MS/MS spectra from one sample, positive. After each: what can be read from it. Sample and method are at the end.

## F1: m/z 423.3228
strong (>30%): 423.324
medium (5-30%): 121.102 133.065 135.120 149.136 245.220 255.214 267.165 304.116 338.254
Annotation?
Ion formula probably C27H44NaO2+. This ion alone may not settle the call. RT = 457 s

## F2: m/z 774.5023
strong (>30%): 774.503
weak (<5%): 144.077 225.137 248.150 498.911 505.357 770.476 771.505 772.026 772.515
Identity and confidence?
Ion formula probably C44H73NO8P+. This scan alone may not settle the call. RT = 452 s

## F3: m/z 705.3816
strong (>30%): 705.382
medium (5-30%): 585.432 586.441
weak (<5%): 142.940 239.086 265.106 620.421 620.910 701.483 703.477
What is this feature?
Ion formula probably C36H58NaO12+. This scan alone may not settle the call. RT = 462 s

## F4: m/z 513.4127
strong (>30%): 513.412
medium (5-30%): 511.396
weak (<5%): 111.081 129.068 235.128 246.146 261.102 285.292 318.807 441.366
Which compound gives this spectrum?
Low-mass fragments fit 111.081 C7H11O+. RT = 487 s

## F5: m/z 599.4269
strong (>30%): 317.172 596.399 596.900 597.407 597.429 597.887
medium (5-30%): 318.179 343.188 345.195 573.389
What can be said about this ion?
Ion formula probably C35H60NaO6+. This scan alone may not settle the call. Much of the strong signal is not assigned to this ion. RT = 496 s

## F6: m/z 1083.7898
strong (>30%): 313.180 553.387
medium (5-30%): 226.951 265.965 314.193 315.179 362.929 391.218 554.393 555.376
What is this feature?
Ion formula probably C66H108NaO10+. This ion alone may not settle the call. Much of the strong signal is not assigned to this ion. RT = 523 s

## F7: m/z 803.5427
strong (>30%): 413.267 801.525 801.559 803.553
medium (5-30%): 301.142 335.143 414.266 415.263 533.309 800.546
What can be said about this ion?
Ion formula probably C48H76NaO8+. RT = 471 s

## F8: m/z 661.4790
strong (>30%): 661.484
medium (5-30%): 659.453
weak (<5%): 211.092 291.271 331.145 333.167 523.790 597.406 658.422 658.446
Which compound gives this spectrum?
Not annotated. RT = 447 s

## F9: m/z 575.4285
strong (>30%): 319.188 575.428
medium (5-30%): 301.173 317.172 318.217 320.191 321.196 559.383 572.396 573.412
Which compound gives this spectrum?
Ion formula probably C35H59O6+. This scan alone may not settle the call. RT = 501 s

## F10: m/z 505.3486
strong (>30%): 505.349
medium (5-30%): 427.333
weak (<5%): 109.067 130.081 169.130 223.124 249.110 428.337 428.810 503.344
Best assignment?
Ion formula probably C30H49O6+. This scan alone may not settle the call. RT = 452 s

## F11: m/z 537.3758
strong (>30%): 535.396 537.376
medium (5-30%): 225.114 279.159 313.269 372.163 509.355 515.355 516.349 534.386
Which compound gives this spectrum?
Unassigned. RT = 474 s

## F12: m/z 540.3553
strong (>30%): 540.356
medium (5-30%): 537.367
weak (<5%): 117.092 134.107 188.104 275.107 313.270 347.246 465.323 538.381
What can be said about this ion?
Losses from the precursor: C2H5NO2 to 465.323. Low-mass fragments fit 117.092 C6H13O2+. RT = 432 s

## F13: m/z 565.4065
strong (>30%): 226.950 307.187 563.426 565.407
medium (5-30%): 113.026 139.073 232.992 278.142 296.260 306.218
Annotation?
No confident match or formula. RT = 497 s

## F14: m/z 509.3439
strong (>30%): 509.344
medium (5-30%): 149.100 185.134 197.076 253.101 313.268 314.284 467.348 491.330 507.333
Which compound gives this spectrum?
No confident match or formula. RT = 427 s

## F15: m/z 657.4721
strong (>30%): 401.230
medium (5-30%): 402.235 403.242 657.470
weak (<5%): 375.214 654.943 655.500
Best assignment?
Ion formula probably C38H66NaO7+. This scan alone may not settle the call. (p = 0.82). RT = 527 s

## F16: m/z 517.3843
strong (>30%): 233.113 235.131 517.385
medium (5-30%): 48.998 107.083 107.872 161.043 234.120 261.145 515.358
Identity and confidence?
Ion formula probably C30H54NaO5+. This scan alone may not settle the call. (p = 0.65). RT = 500 s

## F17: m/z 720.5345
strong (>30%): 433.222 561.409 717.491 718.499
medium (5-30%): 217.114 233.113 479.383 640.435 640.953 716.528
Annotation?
Ion formula probably C40H75NNaO8+. This ion alone may not settle the call. RT = 501 s

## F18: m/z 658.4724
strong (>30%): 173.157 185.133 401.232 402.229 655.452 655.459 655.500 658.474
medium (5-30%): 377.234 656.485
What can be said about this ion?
Ion formula probably C38H66NaO7+. The selected precursor is its M+1 isotope peak. RT = 512 s

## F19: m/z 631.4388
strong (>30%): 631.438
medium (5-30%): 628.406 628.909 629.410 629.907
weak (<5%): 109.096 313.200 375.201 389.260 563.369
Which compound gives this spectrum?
Ion formula probably C32H64NaO10+. RT = 426 s

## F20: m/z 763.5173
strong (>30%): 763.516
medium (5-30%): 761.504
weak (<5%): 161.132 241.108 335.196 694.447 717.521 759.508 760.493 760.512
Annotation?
Low-mass fragments fit 161.132 C12H17+. RT = 422 s

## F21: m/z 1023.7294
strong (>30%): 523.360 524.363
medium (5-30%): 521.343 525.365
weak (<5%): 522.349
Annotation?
Ion formula probably C56H104NaO14+. Much of the strong signal is not assigned to this ion. RT = 439 s

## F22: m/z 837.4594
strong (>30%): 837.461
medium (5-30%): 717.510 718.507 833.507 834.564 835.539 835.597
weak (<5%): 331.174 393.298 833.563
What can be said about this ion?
No annotation. RT = 462 s

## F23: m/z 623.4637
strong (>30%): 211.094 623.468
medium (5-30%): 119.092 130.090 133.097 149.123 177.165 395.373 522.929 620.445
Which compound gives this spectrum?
Low-mass fragments fit 133.097 C5H13N2O2+. RT = 535 s

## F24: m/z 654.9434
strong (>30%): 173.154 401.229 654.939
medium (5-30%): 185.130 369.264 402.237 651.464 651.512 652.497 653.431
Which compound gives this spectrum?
Low-mass fragments fit 173.154 C10H21O2+. RT = 516 s

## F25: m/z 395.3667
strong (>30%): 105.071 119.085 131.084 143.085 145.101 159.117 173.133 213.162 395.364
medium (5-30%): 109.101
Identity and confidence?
Low-mass fragments fit 173.133 C13H17+, 159.117 C12H15+, 145.101 C11H13+, 119.085 C9H11+, 109.101 C8H13+. RT = 480 s

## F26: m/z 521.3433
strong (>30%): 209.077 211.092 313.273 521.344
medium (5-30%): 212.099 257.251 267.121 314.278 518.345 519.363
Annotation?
No confident match or formula. RT = 435 s

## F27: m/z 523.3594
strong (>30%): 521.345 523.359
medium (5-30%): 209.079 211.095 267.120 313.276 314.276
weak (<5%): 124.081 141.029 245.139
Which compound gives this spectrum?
Ion formula C28H52NaO7+; adduct and structure open. Class: Glycerolipids. (p = 1.00). RT = 437 s

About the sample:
Study organism: Homo sapiens
MS platform: maXis
Preparation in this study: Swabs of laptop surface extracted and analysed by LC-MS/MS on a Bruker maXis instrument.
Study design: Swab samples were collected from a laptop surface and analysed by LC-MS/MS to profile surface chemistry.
Material: laptop surface swab
Setting: laptop surface
Title: laptop v3
